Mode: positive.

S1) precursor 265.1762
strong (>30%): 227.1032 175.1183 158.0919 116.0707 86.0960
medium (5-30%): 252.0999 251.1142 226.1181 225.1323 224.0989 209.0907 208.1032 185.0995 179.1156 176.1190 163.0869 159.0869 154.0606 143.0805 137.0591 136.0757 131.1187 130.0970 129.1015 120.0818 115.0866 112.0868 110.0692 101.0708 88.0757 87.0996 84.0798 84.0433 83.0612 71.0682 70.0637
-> Low-mass fragments fit 130.0970 C5H12N3O+, 116.0707 C5H10NO2+, 115.0866 C5H11N2O+, 112.0868 C5H10N3+, 101.0708 C4H9N2O+, 88.0757 C4H10NO+, 86.0960 C5H12N+. RT 3.0 min.

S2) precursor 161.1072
strong (>30%): 144.0803 [C10H10N+ (NH3 lost)] 143.0727 [C10H9N+•]
medium (5-30%): 155.0600 145.0832 117.0678 115.0539 [C9H7+ (CH6N2 lost)] 91.0539 [C7H7+ (C3H6N2 lost)]
weak (<5%): 142.0650 128.0500 127.0535 116.0578 103.0540 [C8H7+ (C2H6N2 lost)]
-> Likely Tryptamine, NCCc1c[nH]c2ccccc12 (C10H12N2, [M+H]+). Class: Indoles and derivatives. RT 3.0 min.
Possible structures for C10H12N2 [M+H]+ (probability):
- Tryptamine, NCCc1c[nH]c2ccccc12, p=83%
- other, p=17%

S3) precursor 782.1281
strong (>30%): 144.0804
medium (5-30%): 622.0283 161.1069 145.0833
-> Low-mass fragments fit 161.1069 C10H13N2+, 144.0804 C10H10N+. RT 3.0 min.

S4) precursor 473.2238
strong (>30%): 223.0713 [C10H11N2O4+] 195.0763 [C9H11N2O3+]
medium (5-30%): 322.1386 [C15H20N3O5+] 294.1445 [C14H20N3O4+] 224.0741 196.0798 116.0706 [C5H10NO2+]
weak (<5%): 213.0870 187.1065 166.0493 122.0590
-> Best ion formula, uncertain: C20H33N4O9+. Another ion of the same compound would help confirm this. RT 3.0 min.

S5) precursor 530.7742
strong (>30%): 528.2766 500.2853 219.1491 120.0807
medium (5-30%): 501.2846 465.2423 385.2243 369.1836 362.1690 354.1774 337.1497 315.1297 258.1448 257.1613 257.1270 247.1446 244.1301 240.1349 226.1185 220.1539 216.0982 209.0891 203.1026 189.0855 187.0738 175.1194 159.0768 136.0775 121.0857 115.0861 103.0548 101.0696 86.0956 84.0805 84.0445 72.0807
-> Low-mass fragments fit 159.0768 C6H11N2O3+, 120.0807 C8H10N+, 115.0861 C5H11N2O+, 84.0805 C5H10N+, 84.0445 C4H6NO+, 72.0807 C4H10N+. RT 3.0 min.

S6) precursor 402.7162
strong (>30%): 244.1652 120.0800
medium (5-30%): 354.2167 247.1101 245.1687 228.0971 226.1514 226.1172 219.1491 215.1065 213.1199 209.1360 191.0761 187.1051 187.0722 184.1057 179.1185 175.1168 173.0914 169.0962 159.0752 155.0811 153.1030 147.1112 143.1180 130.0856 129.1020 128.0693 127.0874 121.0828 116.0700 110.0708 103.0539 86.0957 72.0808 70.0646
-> Low-mass fragments fit 173.0914 C7H13N2O3+, 155.0811 C7H11N2O2+, 143.1180 C7H15N2O+, 129.1020 C6H13N2O+, 116.0700 C5H10NO2+, 110.0708 C5H8N3+, 103.0539 C8H7+, 86.0957 C5H12N+, 72.0808 C4H10N+, 70.0646 C4H8N+. RT 3.1 min.

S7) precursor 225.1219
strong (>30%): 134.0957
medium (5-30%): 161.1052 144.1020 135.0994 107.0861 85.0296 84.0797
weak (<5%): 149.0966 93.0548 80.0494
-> Mass differences fit CH2O2 + H2O to 161.1052. Low-mass fragments fit 144.1020 C7H14NO2+, 134.0957 C9H12N+. RT 3.1 min.

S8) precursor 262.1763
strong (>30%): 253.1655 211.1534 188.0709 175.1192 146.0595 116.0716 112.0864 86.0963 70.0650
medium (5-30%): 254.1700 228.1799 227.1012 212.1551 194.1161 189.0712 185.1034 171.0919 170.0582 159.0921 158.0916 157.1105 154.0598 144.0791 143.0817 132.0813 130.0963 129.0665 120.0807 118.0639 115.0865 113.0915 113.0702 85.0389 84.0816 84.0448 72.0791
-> Low-mass fragments fit 143.0817 C6H11N2O2+, 115.0865 C5H11N2O+, 112.0864 C5H10N3+, 86.0963 C5H12N+, 84.0448 C4H6NO+, 70.0650 C4H8N+. RT 3.1 min.

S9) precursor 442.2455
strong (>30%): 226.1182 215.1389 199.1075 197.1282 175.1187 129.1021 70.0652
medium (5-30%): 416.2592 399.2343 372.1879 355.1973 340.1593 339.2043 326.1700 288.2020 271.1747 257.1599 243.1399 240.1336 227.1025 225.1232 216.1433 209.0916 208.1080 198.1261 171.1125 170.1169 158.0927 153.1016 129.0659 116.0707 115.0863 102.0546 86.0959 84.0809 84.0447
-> Candidate ion formulas, none certain: C23H32N5O4+ (score 0.14, explains 88%). Low-mass fragments fit 171.1125 C8H15N2O2+, 153.1016 C8H13N2O+, 129.1021 C6H13N2O+, 129.0659 C5H9N2O2+, 116.0707 C5H10NO2+, 115.0863 C5H11N2O+, 102.0546 C4H8NO2+, 86.0959 C5H12N+, 84.0809 C5H10N+, 84.0447 C4H6NO+, 70.0652 C4H8N+. RT 3.1 min.

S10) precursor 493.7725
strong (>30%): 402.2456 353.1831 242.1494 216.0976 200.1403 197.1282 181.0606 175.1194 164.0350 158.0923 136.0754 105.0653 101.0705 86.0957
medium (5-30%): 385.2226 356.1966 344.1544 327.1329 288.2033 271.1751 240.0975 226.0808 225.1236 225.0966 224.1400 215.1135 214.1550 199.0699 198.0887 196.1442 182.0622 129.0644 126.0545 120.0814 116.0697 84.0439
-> Low-mass fragments fit 158.0923 C6H12N3O2+, 136.0754 C8H10NO+, 126.0545 C6H8NO2+, 105.0653 C3H9N2O2+, 101.0705 C4H9N2O+, 84.0439 C4H6NO+. RT 3.1 min.

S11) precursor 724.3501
strong (>30%): 724.3503 [C32H50N7O12+ precursor]
medium (5-30%): 707.3439 706.3328 688.3245 626.2812 [C31H40N5O9+ (CH10N2O3 lost)] 625.2855 543.2739 525.2612 444.2127 [C23H30N3O6+] 442.2350 [C26H34O6+•] 426.1998 424.2172 417.1781 [C22H27NO7+•] 414.2382 [C23H32N3O4+] 408.1835 [C13H26N7O8+] 405.1797 394.0539 343.1606 341.1818 [C15H25N4O5+] 329.1477 [C16H19N5O3+•] 325.1540 [C19H21N2O3+] 283.1306 [C14H15N6O+] 242.1147 [C11H12N7+] 224.1027 [C10H14N3O3+] 197.1271 [C8H15N5O+•] 185.0936 [C11H11N3+•] 169.1323 157.0971 [C7H13N2O2+] 70.0654 [C4H8N+]
weak (<5%): 627.2900 589.2653 544.2817 [C20H42N5O12+] 397.2122 315.1635 225.1210 182.0497
-> C32H50N7O12+; most likely C32H49N7O12 as [M+H]+. No structure assigned. This scan alone may not settle the call. RT 3.1 min.
Possible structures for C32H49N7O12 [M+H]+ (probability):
- CC(C)C(N)C(=O)N1CCCC1C(=O)NC(CO)C(=O)NCC(=O)NC(C(=O)NC(C(=O)NC(Cc1ccc(O)cc1)C(=O)O)C(C)O)C(C)O (in silico), p=15%
- other, p=85%

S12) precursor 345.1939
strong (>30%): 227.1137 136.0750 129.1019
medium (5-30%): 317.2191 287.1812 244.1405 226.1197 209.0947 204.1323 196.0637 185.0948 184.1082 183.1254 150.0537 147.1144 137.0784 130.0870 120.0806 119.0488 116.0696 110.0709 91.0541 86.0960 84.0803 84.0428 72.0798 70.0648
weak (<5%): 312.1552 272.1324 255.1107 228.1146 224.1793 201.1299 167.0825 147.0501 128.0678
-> Low-mass fragments fit 129.1019 C6H13N2O+, 120.0806 C8H10N+, 110.0709 C5H8N3+, 91.0541 C7H7+, 86.0960 C5H12N+, 84.0803 C5H10N+, 70.0648 C4H8N+. RT 3.2 min.

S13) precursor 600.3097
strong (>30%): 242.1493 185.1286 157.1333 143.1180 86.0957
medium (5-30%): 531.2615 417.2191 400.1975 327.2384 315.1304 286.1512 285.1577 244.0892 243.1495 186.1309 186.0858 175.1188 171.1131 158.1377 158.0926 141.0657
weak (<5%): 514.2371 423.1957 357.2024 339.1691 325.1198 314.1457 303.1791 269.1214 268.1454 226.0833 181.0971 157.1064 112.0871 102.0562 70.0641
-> Low-mass fragments fit 171.1131 C8H15N2O2+, 158.0926 C6H12N3O2+, 157.1333 C8H17N2O+, 143.1180 C7H15N2O+, 141.0657 C6H9N2O2+. RT 3.2 min.

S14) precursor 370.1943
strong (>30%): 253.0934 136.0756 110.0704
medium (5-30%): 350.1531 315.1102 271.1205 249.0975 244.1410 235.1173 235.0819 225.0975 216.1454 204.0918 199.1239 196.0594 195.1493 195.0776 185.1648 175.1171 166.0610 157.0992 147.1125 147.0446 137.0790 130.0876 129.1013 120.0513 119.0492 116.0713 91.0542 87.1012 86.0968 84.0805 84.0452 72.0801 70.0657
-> Low-mass fragments fit 147.1125 C6H15N2O2+, 136.0756 C8H10NO+, 91.0542 C7H7+, 86.0968 C5H12N+, 84.0805 C5H10N+, 72.0801 C4H10N+. RT 3.2 min.

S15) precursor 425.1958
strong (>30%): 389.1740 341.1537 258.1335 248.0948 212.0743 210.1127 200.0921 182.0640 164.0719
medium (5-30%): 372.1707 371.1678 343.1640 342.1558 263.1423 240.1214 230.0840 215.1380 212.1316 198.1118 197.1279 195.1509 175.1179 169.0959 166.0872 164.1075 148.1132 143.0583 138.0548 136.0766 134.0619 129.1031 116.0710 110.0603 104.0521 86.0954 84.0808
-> Mass differences fit 2 H2O to 389.1740, C6H10O5 to 263.1423. Low-mass fragments fit 138.0548 C7H8NO2+, 116.0710 C5H10NO2+, 110.0603 C6H8NO+, 84.0808 C5H10N+. RT 3.2 min.

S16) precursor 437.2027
strong (>30%): 223.0715 [C10H11N2O4+] 195.0764 [C9H11N2O3+]
medium (5-30%): 314.1985 294.1454 224.0754 196.0769 129.1012 [C6H13N2O+] 116.0697 [C5H10NO2+] 110.0680 86.0955 [C5H12N+] 85.0296
weak (<5%): 322.1419 295.1474 225.0810 213.0886 179.0858 171.1038 126.0236 120.0809 84.0797 70.0653
-> Best ion formula, uncertain: C20H29N4O7+. RT 3.3 min.

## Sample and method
Organism or sample type: Acinonyx jubatus
Instrument: maXis
Study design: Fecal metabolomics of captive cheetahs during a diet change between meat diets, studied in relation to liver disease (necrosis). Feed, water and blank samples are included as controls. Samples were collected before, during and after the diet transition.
Health: healthy
Method: C18 positive ESI maXis
Material: feces
Treatment: original diet (Special Beef)
Title: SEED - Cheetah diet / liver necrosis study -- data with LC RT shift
